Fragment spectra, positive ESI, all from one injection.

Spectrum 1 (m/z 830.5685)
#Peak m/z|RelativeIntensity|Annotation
184.0726|100.00|C5H15NO4P+
830.5704|31.98|C48H81NO8P+ (precursor)
649.5191|11.39|C46H67NO+•
651.5298|10.86|
146.9815|9.59|
185.0755|7.47|
827.5478|7.10|
771.4827|6.83|
207.9983|5.77|C5H7NO6P+
826.7543|5.56|
773.5306|5.14|
828.5841|4.87|
826.5325|4.40|
341.3043|3.07|
827.7184|2.86|
643.5235|2.60|
548.2882|2.44|
647.5399|2.44|
647.4920|2.38|
809.5723|2.38|
366.2833|2.28|
86.0946|2.22|
652.5533|2.22|
524.3212|2.01|
827.2001|2.01|
392.7528|1.96|
603.5027|1.96|
670.5220|1.96|
600.3713|1.91|
827.6839|1.91|
367.1923|1.85|
465.2197|1.80|
689.6705|1.80|
827.0786|1.80|
177.8307|1.75|
209.0004|1.75|
ID: Likely formula C48H80NO8P ([M+H]+, ion C48H81NO8P+). Class: Glycerophospholipids. Elutes at 766 s.

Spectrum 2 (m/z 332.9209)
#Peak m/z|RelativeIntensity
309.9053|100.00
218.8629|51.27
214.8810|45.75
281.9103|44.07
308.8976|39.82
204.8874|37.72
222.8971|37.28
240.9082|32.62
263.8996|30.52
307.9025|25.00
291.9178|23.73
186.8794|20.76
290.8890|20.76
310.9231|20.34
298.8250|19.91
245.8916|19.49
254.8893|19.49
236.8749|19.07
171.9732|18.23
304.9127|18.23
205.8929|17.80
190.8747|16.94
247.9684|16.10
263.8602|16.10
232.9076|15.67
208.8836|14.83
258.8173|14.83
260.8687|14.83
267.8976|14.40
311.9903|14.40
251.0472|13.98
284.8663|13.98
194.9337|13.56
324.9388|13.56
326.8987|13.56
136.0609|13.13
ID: Likely inorganic or metal-containing ion. Elutes at 835 s.

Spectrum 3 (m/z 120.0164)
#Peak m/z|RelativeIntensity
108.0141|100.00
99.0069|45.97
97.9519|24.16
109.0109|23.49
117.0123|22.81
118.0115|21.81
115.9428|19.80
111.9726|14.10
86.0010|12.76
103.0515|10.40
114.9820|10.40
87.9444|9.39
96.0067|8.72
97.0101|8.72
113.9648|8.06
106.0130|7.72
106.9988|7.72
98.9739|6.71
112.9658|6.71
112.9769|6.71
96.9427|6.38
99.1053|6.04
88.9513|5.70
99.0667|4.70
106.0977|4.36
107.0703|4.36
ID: Unassigned. Elutes at 842 s.

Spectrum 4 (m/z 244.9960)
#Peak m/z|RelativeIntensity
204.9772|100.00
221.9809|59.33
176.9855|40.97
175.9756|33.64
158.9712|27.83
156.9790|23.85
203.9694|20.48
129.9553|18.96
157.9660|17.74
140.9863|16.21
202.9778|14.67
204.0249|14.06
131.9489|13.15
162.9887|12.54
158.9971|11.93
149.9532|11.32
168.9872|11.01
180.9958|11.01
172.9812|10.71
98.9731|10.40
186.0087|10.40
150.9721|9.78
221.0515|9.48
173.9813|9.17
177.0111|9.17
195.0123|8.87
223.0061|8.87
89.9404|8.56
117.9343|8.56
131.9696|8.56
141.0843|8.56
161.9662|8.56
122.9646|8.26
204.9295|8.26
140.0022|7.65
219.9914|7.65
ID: Likely inorganic or metal-containing ion. Elutes at 870 s.

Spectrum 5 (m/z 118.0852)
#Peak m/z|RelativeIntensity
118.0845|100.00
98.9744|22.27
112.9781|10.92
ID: Ion formula C5H12NO2+; adduct and structure open. This scan alone may not settle the call. Elutes at 880 s.

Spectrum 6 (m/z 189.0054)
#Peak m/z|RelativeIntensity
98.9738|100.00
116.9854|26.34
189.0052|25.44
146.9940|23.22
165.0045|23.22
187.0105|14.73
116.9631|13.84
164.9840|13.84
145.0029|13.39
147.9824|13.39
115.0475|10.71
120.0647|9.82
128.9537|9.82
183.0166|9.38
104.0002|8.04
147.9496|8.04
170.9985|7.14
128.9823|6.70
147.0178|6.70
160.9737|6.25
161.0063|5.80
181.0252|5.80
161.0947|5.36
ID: Candidate ion formulas, none certain: C6H6ClN2O3+ 0.36. Losses from the precursor: C2H2O to 146.9940. Elutes at 889 s.

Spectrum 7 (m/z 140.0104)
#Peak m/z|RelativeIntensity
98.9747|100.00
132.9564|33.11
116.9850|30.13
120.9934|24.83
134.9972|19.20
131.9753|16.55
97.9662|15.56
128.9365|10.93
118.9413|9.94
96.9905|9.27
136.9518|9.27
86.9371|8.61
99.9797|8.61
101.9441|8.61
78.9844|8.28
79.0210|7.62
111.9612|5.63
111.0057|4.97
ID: Likely inorganic or metal-containing ion. Elutes at 899 s.

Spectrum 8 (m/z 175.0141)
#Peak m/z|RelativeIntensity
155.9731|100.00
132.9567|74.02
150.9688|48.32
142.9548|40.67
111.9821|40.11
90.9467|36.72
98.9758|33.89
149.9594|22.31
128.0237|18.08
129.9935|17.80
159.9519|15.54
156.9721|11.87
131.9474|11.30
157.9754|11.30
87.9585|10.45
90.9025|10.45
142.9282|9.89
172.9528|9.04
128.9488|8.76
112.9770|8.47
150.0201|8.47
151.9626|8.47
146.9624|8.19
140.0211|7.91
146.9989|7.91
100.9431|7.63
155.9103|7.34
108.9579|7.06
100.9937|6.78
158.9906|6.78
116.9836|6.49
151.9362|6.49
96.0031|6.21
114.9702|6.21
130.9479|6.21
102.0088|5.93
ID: Likely inorganic or metal-containing ion. Elutes at 899 s.

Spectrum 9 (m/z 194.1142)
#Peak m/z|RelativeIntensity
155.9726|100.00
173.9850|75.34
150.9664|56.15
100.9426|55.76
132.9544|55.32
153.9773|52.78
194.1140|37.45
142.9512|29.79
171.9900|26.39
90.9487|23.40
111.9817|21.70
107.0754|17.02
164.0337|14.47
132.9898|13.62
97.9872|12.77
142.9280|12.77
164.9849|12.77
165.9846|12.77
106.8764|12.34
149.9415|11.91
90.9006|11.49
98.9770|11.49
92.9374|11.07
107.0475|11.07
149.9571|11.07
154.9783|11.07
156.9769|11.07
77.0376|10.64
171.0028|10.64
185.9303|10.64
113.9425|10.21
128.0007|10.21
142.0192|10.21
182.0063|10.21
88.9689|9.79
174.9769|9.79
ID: No confident match or formula. Elutes at 900 s.

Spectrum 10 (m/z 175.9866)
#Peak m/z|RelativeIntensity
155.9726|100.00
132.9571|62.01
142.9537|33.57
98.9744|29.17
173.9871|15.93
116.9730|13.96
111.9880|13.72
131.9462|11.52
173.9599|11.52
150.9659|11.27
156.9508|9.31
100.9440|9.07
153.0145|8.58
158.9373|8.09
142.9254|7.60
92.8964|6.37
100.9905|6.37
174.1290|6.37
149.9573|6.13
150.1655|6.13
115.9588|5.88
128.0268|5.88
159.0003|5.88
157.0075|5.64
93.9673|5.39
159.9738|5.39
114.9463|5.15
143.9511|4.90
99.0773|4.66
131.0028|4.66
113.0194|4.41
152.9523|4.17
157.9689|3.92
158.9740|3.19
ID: Likely inorganic or metal-containing ion. Elutes at 900 s.

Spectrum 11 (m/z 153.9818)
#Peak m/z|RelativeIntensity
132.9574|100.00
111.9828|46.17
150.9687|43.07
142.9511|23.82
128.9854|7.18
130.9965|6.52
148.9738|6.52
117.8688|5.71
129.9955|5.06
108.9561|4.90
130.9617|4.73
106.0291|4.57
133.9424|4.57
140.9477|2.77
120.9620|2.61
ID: Likely inorganic or metal-containing ion. Elutes at 900 s.

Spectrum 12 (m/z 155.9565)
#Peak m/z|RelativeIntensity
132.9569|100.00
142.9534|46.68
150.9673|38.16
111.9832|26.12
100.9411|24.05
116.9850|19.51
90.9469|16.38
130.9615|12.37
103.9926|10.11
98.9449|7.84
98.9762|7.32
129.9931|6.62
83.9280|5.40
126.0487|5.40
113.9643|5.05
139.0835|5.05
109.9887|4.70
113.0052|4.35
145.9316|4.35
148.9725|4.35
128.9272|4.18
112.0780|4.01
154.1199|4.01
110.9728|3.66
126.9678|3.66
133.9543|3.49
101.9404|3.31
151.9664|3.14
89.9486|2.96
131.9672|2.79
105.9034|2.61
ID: Likely inorganic or metal-containing ion. Elutes at 901 s.

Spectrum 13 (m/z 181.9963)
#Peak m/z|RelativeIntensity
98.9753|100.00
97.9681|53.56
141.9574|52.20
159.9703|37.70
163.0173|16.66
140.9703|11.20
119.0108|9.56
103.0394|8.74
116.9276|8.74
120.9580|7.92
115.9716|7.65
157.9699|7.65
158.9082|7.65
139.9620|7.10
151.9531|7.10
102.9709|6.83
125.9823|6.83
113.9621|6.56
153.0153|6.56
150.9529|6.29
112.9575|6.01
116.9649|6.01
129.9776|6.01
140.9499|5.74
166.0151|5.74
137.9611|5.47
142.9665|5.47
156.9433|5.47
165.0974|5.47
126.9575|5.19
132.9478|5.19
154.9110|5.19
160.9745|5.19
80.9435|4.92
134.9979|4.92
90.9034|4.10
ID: Likely inorganic or metal-containing ion. Elutes at 901 s.

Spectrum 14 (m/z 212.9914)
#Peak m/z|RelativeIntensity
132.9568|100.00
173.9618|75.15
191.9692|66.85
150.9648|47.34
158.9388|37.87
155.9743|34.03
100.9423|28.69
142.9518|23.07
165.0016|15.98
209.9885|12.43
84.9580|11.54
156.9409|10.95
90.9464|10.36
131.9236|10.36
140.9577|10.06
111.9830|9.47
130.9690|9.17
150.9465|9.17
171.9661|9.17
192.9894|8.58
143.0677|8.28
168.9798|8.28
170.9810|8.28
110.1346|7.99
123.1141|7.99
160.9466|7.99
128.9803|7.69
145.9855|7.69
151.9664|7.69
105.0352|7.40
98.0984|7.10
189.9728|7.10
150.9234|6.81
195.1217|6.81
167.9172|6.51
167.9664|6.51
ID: Likely inorganic or metal-containing ion. Elutes at 901 s.

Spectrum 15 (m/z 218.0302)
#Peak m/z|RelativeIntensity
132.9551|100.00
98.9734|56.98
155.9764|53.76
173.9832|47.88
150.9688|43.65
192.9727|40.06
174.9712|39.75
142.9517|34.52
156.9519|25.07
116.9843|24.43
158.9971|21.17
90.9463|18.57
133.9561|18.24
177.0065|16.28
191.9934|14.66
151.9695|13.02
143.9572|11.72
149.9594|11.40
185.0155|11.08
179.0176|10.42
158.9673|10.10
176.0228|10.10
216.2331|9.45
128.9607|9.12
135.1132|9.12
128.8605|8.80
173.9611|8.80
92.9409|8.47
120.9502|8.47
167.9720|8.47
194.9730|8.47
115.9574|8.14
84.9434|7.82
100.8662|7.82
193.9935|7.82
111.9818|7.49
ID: Likely inorganic or metal-containing ion. Elutes at 902 s.

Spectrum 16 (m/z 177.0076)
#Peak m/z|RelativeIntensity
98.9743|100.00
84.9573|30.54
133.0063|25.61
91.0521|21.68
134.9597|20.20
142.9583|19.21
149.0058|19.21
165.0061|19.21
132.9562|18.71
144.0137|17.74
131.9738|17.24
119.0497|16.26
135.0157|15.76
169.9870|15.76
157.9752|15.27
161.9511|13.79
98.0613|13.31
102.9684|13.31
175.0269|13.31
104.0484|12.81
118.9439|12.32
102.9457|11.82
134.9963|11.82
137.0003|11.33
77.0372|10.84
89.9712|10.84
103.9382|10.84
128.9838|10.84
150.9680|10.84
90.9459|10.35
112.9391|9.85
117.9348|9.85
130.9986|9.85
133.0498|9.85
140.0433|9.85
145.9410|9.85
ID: Losses from the precursor: C2H2O to 134.9963, C3H6 to 134.9597. Small ions: 77.0372 C6H5+. Elutes at 902 s.

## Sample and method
Sample origin: Mus musculus
Instrument: maXis
Health: autism spectrum disorder model
Data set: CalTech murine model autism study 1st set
